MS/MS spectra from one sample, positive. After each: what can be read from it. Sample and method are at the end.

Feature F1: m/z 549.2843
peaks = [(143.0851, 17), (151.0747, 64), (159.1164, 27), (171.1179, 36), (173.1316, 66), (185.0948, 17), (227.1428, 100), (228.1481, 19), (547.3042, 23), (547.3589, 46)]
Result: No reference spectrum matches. Formula: undetermined. Low-mass fragments fit 159.1164 C12H15+, 143.0851 C11H11+. RT 5.4 min.

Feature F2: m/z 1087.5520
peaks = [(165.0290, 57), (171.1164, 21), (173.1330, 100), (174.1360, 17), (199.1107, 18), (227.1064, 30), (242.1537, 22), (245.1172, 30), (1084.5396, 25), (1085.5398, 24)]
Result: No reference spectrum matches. Formula: undetermined. Low-mass fragments fit 171.1164 C13H15+. RT 5.4 min.

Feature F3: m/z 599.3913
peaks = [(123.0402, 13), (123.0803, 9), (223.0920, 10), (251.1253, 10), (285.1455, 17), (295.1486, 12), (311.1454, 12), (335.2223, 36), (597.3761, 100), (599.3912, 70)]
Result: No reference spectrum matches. Candidate ion formulas, none certain: C34H56NaO7+, score 0.13; C31H55N2O9+, score 0.10. RT 5.5 min.

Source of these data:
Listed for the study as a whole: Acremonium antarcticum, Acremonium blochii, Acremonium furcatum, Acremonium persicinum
Mass spectrometer: impact HD
Preparation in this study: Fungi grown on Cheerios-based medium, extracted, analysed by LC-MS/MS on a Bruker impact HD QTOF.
Medium: Cheerios-based medium
Method: LC-MS/MS, Bruker impact HD
Study: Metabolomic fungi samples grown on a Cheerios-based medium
